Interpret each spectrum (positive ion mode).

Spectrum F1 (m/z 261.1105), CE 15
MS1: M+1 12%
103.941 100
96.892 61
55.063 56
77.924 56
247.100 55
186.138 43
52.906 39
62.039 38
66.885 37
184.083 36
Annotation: No confident match or formula. It comes off at 434 s.

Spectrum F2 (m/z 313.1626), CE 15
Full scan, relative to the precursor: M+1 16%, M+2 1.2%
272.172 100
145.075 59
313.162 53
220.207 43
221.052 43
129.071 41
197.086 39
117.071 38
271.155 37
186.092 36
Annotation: Neutral losses: C2H2O to 271.155. It comes off at 440 s.

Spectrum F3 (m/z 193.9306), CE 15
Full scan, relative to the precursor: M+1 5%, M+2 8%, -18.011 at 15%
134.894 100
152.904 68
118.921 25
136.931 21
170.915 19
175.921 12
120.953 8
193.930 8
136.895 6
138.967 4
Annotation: Reads as inorganic or metal-containing ion. (p = 0.80). It comes off at 16 s.

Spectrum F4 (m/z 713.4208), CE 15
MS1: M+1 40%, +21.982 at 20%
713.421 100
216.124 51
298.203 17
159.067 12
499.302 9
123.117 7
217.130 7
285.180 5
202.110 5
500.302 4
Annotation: Ion formula probably C36H61N2O12+. (p = 0.67). It comes off at 218 s.

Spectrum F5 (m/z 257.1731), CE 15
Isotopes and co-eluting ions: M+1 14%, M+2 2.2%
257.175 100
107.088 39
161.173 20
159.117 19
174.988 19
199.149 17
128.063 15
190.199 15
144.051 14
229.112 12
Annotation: Composition C14H25O4+; not identified further. This scan alone may not settle the call. Some main peaks are unassigned, so the spectrum may be mixed. It comes off at 434 s.

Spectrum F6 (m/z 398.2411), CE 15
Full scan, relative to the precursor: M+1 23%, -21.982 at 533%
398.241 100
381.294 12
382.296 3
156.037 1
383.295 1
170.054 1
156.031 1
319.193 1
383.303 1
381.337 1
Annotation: Composition C21H33N3NaO3+; not identified further. This ion alone may not settle the call. It comes off at 478 s.

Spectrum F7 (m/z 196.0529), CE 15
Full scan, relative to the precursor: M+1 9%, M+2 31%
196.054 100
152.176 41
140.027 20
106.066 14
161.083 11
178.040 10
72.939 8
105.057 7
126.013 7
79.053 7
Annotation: Unassigned. It comes off at 436 s.

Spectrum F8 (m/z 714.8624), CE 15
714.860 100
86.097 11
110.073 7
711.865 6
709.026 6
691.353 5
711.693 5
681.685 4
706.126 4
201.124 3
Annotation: No confident match or formula. The spectrum may be mixed. It comes off at 352 s.

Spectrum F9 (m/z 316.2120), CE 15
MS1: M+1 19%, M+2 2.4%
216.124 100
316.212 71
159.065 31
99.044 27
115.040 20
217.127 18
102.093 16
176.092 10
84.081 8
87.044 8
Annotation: Tentatively COC(=O)CCC(=O)OCCN1C(C)(C)CC(O)CC1(C)C or a related isomer (C16H29NO5, [M+H]+). (p = 0.51). It comes off at 154 s.
Ranked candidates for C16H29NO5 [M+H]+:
  COC(=O)CCC(=O)OCCN1C(C)(C)CC(O)CC1(C)C, p=0.37
  none of these, p=0.63

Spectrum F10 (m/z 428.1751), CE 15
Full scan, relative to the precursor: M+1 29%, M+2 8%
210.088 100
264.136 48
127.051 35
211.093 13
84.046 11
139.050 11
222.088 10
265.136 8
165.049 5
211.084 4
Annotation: Not annotated. It comes off at 463 s.

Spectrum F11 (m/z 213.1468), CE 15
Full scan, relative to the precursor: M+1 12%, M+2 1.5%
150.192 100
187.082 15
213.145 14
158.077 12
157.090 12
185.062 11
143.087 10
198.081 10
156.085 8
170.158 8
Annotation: Not annotated. It comes off at 431 s.

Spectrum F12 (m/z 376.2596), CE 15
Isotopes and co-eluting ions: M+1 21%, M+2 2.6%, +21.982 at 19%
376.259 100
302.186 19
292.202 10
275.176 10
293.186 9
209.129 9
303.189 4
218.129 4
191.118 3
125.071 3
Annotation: [M+H]+ of C21H33N3O3, probably CC(C)(C)C(=O)Nc1cc(NC(=O)C(C)(C)C)cc(NC(=O)C(C)(C)C)c1. (p = 0.70). It comes off at 476 s.
Ranked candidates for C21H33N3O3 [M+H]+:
  CC(C)(C)C(=O)Nc1cc(NC(=O)C(C)(C)C)cc(NC(=O)C(C)(C)C)c1, p=0.70
  none of these, p=0.30

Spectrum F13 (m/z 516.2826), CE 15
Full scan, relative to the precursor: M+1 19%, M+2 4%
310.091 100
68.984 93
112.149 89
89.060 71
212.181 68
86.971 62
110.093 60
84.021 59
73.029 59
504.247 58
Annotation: Ion formula probably C23H42N5O6S+. The call may need more than this one scan. Some main peaks are unassigned, so the spectrum may be mixed. It comes off at 404 s.

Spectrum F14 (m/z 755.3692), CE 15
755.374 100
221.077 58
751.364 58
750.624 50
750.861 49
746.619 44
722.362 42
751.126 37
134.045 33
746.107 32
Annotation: Unassigned. The spectrum may be mixed. It comes off at 356 s.

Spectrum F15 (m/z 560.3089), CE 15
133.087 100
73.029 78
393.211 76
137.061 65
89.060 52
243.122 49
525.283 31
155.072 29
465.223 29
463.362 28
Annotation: No confident match or formula. The spectrum may be mixed. It comes off at 405 s.

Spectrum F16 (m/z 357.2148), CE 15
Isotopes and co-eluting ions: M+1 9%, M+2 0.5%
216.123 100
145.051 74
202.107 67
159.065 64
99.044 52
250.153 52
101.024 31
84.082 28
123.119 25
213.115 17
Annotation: No annotation. It comes off at 221 s.

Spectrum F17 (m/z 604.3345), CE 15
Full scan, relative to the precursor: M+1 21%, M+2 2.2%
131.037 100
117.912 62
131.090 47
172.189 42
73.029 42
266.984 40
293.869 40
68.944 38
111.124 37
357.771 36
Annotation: No annotation. It comes off at 409 s.

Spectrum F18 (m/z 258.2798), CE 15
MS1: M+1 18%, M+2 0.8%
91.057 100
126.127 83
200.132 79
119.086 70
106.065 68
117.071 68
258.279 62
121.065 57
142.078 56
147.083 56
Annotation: Ion formula probably C16H36NO+. This scan alone may not settle the call. Some main peaks are unassigned, so the spectrum may be mixed. It comes off at 482 s.

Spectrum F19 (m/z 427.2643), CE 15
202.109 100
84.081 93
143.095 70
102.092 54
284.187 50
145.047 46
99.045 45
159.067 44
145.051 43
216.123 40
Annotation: Reads as multiply charged ion. This ion alone may not settle the call. (p = 0.90) The spectrum may be mixed. It comes off at 211 s.

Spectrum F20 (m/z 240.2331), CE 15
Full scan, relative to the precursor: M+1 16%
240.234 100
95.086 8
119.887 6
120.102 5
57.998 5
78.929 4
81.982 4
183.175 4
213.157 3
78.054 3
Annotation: Composition C15H30NO+; not identified further. Possibly formed in the source. It comes off at 455 s.

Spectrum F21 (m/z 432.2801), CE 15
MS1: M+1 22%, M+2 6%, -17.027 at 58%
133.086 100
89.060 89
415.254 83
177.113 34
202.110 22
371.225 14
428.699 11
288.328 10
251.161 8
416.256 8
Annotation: [M+NH4]+ of C18H38O10; best candidate, uncertain: Nonaethylene glycol, OCCOCCOCCOCCOCCOCCOCCOCCOCCO. The call may need more than this one scan. (p = 0.52). It comes off at 176 s.
Ranked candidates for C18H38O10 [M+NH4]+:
  Nonaethylene glycol, OCCOCCOCCOCCOCCOCCOCCOCCOCCO, p=0.52
  none of these, p=0.48

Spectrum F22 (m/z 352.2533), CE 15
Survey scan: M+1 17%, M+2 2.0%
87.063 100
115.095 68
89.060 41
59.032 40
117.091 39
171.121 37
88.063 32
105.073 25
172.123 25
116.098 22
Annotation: Unknown. It comes off at 469 s.

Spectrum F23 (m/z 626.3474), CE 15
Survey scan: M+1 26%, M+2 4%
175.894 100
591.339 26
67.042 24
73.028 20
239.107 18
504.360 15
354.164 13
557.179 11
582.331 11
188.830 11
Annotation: No confident match or formula. It comes off at 410 s.

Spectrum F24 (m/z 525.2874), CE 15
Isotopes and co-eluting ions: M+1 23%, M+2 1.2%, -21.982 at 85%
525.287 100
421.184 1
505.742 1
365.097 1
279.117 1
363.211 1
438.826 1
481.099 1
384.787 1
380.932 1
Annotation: Ion formula probably C22H46NaO12+. This ion alone may not settle the call. It comes off at 206 s.

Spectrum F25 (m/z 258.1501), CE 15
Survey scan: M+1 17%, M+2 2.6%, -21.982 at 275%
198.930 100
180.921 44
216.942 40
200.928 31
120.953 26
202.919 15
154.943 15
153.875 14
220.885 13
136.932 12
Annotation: No confident match or formula. It comes off at 247 s.

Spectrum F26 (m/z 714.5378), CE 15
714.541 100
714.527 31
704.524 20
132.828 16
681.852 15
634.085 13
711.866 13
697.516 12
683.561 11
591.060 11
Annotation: Reads as multiply charged ion. This ion alone may not settle the call. (p = 0.90) The spectrum may be mixed. It comes off at 340 s.

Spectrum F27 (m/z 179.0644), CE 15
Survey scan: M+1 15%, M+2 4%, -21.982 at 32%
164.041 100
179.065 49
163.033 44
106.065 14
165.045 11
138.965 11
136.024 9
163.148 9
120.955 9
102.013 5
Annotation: Ion formula probably C9H11N2S+. (p = 0.50). It comes off at 178 s.

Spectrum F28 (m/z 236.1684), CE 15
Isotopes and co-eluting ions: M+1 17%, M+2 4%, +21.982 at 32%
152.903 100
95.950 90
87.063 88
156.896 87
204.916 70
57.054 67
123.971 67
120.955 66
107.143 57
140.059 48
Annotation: No confident match or formula. It comes off at 287 s.

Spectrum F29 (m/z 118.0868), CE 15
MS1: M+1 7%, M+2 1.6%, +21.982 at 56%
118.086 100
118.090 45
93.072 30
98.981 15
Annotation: Composition C5H12NO2+; not identified further. This scan alone may not settle the call. It comes off at 232 s.

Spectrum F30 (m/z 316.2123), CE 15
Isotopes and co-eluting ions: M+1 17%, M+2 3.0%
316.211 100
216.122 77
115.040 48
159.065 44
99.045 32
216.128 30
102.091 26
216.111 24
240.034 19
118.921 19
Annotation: Ion formula probably C16H30NO5+. This scan alone may not settle the call. It comes off at 55 s.

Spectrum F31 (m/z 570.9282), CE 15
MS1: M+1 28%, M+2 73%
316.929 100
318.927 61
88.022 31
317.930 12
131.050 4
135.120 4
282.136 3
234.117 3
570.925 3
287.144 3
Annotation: Reads as inorganic or metal-containing ion. (p = 0.80). It comes off at 470 s.

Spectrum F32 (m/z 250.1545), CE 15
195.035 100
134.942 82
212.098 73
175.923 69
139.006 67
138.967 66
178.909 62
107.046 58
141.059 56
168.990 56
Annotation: Unknown. It comes off at 219 s.

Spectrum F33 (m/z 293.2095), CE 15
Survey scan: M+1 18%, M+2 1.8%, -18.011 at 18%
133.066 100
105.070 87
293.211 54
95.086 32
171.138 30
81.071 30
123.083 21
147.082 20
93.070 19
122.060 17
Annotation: Ion formula probably C18H29O3+. (p = 0.64). It comes off at 474 s.

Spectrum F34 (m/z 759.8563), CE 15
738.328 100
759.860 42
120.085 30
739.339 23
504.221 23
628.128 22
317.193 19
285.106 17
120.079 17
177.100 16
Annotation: No confident match or formula. The spectrum may be mixed. It comes off at 297 s.

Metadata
Instrument: Waters SYNAPT G2-S
